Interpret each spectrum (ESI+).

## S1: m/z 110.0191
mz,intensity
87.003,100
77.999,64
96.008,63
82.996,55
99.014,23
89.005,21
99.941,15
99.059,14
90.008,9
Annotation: Probably not a sample metabolite as such: magnesium adduct ion, MgC2H7O2Na+. A better scan would help confirm this. Observed at 5.7 min.

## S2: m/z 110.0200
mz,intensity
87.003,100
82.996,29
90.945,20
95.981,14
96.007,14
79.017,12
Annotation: Probably not a sample metabolite as such: magnesium adduct ion, MgC2H7O2Na+. A better scan would help confirm this. Observed at 5.7 min.

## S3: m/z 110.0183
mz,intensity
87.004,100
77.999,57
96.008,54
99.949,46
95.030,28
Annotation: Probably not a sample metabolite as such: magnesium adduct ion, MgC2H7O2Na+. A better scan would help confirm this. Observed at 5.7 min.

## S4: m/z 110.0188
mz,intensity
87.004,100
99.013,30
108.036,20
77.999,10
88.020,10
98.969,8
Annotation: Probably not a sample metabolite as such: magnesium adduct ion, MgC2H7O2Na+. A better scan would help confirm this. Observed at 5.7 min.

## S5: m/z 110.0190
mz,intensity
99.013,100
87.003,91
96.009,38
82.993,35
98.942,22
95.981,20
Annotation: Probably not a sample metabolite as such: magnesium adduct ion, MgC2H7O2Na+. Observed at 5.7 min.

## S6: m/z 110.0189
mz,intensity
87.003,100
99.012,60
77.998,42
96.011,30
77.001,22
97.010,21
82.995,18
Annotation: Probably not a sample metabolite as such: magnesium adduct ion, MgC2H7O2Na+. Observed at 5.8 min.

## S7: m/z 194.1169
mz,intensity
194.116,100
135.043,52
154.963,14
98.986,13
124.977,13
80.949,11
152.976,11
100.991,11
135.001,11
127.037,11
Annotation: Ion formula probably C11H16NO2+. Observed at 5.8 min.

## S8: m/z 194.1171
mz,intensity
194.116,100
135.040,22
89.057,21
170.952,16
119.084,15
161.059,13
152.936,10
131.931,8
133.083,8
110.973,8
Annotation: Ion formula probably C11H16NO2+. Observed at 5.9 min.

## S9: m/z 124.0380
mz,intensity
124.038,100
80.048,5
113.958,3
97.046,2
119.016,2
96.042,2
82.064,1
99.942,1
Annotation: Precursor loses CO to 96.042, CO2 to 80.048. Formula: undetermined. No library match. Observed at 5.9 min.

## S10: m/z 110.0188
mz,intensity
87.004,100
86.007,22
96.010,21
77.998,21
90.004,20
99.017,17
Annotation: Probably not a sample metabolite as such: magnesium adduct ion, MgC2H7O2Na+. A better scan would help confirm this. Observed at 5.9 min.

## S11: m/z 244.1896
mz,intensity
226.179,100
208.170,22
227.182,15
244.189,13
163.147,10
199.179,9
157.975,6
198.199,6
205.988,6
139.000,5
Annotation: Ion C13H26NO3+, likely [M+H]+ of C13H25NO3; structure open. A better scan would help confirm this. Observed at 6.0 min.
Candidates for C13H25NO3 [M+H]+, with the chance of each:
- N-Undecanoylglycine, CCCCCCCCCCC(=O)NCC(=O)O (0.28)
- none of these (0.72)
Assigned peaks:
- m/z 244.189 C13H26NO3+ precursor
- m/z 226.179 C13H24NO2+
- m/z 208.170 C13H22NO+
- m/z 163.147 C12H19+

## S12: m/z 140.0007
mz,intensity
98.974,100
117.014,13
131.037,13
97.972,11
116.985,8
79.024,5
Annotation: Ion formula probably C2H6NO4S+. Observed at 6.0 min.
Assigned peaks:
- m/z 98.974 H3O4S+

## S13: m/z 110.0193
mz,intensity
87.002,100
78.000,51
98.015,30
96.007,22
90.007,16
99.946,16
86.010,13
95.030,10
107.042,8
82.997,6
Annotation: Probably not a sample metabolite as such: magnesium adduct ion, MgC2H7O2Na+. A better scan would help confirm this. Observed at 6.2 min.

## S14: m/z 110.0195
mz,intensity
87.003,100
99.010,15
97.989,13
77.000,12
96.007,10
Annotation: Probably not a sample metabolite as such: magnesium adduct ion, MgC2H7O2Na+. A better scan would help confirm this. Observed at 6.2 min.

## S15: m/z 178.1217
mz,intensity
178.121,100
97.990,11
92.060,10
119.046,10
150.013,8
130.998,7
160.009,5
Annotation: Ion formula probably C11H16NO+. A better scan would help confirm this. Observed at 6.2 min.

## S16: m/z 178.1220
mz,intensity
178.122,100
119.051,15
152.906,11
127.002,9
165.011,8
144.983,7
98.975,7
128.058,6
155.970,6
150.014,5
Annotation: Ion formula probably C11H16NO+. A better scan would help confirm this. Observed at 6.2 min.

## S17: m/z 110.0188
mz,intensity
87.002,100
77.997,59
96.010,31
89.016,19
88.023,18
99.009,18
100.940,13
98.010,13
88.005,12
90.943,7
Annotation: Probably not a sample metabolite as such: magnesium adduct ion, MgC2H7O2Na+. Observed at 6.2 min.

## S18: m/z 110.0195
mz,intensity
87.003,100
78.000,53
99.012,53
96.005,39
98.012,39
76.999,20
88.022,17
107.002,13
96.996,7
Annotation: Probably not a sample metabolite as such: magnesium adduct ion, MgC2H7O2Na+. A better scan would help confirm this. Observed at 6.4 min.

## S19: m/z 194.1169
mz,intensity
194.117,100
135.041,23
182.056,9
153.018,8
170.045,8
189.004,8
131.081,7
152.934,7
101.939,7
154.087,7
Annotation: Ion formula probably C11H16NO2+. Observed at 6.4 min.

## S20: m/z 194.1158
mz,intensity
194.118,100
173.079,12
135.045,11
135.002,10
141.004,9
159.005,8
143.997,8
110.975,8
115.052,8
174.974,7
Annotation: Ion formula probably C11H16NO2+. A better scan would help confirm this. Observed at 6.4 min.

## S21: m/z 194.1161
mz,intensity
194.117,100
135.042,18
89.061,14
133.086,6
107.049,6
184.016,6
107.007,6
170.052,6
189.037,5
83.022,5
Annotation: Ion formula probably C11H16NO2+. A better scan would help confirm this. Observed at 6.4 min.

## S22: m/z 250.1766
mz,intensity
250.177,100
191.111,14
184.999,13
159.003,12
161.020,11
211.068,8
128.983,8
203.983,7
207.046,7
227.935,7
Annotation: Ion formula probably C13H25NNaO2+. Another ion of the same compound would help confirm this. Observed at 6.4 min.

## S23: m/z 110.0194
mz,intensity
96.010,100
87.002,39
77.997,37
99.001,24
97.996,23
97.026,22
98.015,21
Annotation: Probably not a sample metabolite as such: magnesium adduct ion, MgC2H7O2Na+. A better scan would help confirm this. Observed at 6.5 min.

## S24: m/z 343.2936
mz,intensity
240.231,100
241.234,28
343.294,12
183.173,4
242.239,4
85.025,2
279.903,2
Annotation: Ion formula probably C19H39N2O3+. A better scan would help confirm this. Observed at 6.7 min.
Assigned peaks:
- m/z 343.294 C19H39N2O3+ precursor
- m/z 240.231 C15H30NO+
- m/z 183.173 C12H23O+

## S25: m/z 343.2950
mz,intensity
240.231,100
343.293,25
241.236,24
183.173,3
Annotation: Ion formula probably C19H39N2O3+. A better scan would help confirm this. Observed at 6.7 min.
Assigned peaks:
- m/z 343.293 C19H39N2O3+ precursor
- m/z 240.231 C15H30NO+

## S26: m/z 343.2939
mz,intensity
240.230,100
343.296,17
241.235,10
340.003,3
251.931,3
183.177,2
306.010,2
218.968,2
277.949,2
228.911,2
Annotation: Ion formula probably C19H39N2O3+. Likely class: Carboxylic acids and derivatives. Observed at 6.8 min.
Assigned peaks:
- m/z 343.296 C19H39N2O3+ precursor
- m/z 240.230 C15H30NO+

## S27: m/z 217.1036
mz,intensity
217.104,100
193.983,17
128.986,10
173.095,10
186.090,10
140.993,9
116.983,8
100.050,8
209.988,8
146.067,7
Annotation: Formula: undetermined. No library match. Observed at 6.8 min.

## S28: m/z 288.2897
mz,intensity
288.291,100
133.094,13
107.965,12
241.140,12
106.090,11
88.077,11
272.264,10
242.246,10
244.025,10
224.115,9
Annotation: The ion is C17H38NO2+. Observed at 6.8 min.

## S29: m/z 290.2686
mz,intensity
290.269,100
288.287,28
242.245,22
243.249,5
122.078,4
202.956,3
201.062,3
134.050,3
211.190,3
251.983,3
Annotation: Ion formula probably C16H36NO3+. Observed at 6.8 min.

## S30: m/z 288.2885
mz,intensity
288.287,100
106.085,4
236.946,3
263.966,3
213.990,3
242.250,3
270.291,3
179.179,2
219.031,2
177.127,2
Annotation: The ion is C17H38NO2+. A better scan would help confirm this. Observed at 6.9 min.

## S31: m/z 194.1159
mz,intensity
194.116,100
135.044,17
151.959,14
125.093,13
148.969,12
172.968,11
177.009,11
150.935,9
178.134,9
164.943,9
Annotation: Ion formula probably C11H16NO2+. A better scan would help confirm this. Observed at 7.0 min.

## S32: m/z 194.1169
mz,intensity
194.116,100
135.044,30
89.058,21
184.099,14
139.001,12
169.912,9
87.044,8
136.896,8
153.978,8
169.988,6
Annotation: Ion formula probably C11H16NO2+. Observed at 7.0 min.

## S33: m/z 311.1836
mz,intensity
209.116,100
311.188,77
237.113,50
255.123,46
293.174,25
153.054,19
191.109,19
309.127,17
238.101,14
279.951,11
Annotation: Formula: undetermined. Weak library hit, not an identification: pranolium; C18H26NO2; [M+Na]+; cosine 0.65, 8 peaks. Observed at 7.0 min.

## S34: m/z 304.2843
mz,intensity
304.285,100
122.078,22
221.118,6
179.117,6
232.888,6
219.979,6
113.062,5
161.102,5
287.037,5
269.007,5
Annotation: Ion formula probably C17H38NO3+. A better scan would help confirm this. Observed at 7.1 min.

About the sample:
Sample origin: Mus musculus
Instrument: Bruker impact HD (Q-TOF)
Study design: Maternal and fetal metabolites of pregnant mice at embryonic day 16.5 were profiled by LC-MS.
Time: embryonic day 16.5
Study: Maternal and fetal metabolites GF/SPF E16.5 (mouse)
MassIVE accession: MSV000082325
